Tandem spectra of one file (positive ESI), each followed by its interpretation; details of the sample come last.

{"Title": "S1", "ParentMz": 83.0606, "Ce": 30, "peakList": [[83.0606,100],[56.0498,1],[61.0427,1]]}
Precursor loses HCN to 56.0498. Ion C4H7N2+, likely [M+H]+ of C4H6N2; structure open. This scan alone may not settle the call. Estimated probability 0.85. RT 12.9 min.
Structure candidates for C4H6N2 [M+H]+, most likely first: Fomepizole, Cc1cn[nH]c1, p=0.37; 1-Methylimidazole, Cn1ccnc1, p=0.15; 2-Methylimidazole, Cc1ncc[nH]1, p=0.05; something else, p=0.43

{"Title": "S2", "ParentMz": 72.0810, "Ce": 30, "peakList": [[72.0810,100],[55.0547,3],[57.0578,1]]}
Precursor loses NH3 to 55.0547. Ion C4H10N+, likely [M+H]+ of C4H9N; structure open. Estimated probability 0.92. RT 12.9 min.
Structure candidates, most likely first: Pyrrolidine, C1CCNC1 as [M+H]+, p=0.25; 1-amino-2-methylpropan-2-ol, CC(C)(O)CN as [M+H-H2O]+, p=0.05; something else, p=0.70

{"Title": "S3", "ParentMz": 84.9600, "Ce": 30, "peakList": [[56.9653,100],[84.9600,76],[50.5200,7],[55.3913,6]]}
Likely inorganic or metal-containing ion. This scan alone may not settle the call. Estimated probability 0.78. RT 12.9 min.

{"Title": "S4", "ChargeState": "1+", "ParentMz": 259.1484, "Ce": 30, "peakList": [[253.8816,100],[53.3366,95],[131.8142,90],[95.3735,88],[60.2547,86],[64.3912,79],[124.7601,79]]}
Likely inorganic or metal-containing ion. This scan alone may not settle the call. Estimated probability 0.78. RT 12.9 min.

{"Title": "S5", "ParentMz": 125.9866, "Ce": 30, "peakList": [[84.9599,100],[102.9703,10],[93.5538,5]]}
Reads as calcium adduct ion (CaC3H4NO2+). This scan alone may not settle the call. Estimated probability 0.88. RT 12.9 min.

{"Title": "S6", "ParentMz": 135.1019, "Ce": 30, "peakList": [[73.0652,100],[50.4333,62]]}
Ion C6H15O3+, likely [M+H]+ of C6H14O3; structure open. Class: Organooxygen compounds. This scan alone may not settle the call. Estimated probability 0.79. RT 12.9 min.
Structure candidates for C6H14O3 [M+H]+, most likely first: 2-(2-Ethoxyethoxy)ethanol, CCOCCOCCO, p=0.29; 1-methoxy-2-(methoxymethoxy)propane, COCOC(C)COC, p=0.03; something else, p=0.68

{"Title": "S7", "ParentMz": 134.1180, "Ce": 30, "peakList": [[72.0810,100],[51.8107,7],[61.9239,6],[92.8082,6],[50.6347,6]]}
Ion C6H16NO2+, likely [M+H]+ of C6H15NO2; structure open. This scan alone may not settle the call. Estimated probability 0.84. RT 12.9 min.
Structure candidates for C6H15NO2 [M+H]+, most likely first: 2-(2-(Dimethylamino)ethoxy)ethanol, CN(C)CCOCCO, p=0.10; something else, p=0.90

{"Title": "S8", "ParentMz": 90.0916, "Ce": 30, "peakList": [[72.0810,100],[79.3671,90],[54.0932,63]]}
Precursor loses H2O to 72.0810. Ion formula C4H12NO+; adduct and structure open. This scan alone may not settle the call. RT 13.0 min.

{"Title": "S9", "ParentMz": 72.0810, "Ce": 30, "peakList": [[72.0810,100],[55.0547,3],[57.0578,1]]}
Precursor loses NH3 to 55.0547. Ion C4H10N+, likely [M+H]+ of C4H9N; structure open. Estimated probability 0.92. RT 13.0 min.
Structure candidates, most likely first: Pyrrolidine, C1CCNC1 as [M+H]+, p=0.25; 1-amino-2-methylpropan-2-ol, CC(C)(O)CN as [M+H-H2O]+, p=0.05; something else, p=0.70

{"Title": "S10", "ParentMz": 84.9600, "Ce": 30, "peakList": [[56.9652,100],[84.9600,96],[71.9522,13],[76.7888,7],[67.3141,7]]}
Likely inorganic or metal-containing ion. This scan alone may not settle the call. Estimated probability 0.78. RT 13.0 min.

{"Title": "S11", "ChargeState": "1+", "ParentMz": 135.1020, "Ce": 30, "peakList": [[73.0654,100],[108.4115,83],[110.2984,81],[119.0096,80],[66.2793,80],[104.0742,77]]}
Ion C6H15O3+, likely [M+H]+ of C6H14O3; structure open. Much of the strong signal is not assigned to this ion. RT 13.0 min.

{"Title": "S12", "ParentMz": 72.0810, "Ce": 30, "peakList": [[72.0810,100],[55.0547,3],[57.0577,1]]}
Precursor loses NH3 to 55.0547. Ion C4H10N+, likely [M+H]+ of C4H9N; structure open. Estimated probability 0.92. RT 13.0 min.
Structure candidates, most likely first: Pyrrolidine, C1CCNC1 as [M+H]+, p=0.25; 1-amino-2-methylpropan-2-ol, CC(C)(O)CN as [M+H-H2O]+, p=0.05; something else, p=0.70

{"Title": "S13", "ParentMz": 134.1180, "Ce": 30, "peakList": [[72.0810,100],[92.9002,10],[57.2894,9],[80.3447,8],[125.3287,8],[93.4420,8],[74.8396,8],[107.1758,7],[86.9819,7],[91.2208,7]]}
Ion C6H16NO2+, likely [M+H]+ of C6H15NO2; structure open. Estimated probability 0.74. RT 13.0 min.
Structure candidates for C6H15NO2 [M+H]+, most likely first: 2-(2-(Dimethylamino)ethoxy)ethanol, CN(C)CCOCCO, p=0.24; 2-(3-amino-2-methylpropoxy)ethanol, CC(CN)COCCO, p=0.04; something else, p=0.72

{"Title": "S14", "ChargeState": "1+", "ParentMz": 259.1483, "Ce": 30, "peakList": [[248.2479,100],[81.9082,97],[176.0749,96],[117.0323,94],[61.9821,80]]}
Likely inorganic or metal-containing ion. This scan alone may not settle the call. Estimated probability 0.78. RT 13.0 min.

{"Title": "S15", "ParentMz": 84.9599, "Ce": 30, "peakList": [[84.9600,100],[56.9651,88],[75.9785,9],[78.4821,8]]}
Likely inorganic or metal-containing ion. This scan alone may not settle the call. Estimated probability 0.78. RT 13.0 min.

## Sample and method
Organism or sample type: Homo sapiens
MS platform: Thermo Q Exactive Plus Orbitrap
This injection: material: jejunum lumen supernatant; method: HILIC, positive mode; time: time point 2; factor: Time point 2
Data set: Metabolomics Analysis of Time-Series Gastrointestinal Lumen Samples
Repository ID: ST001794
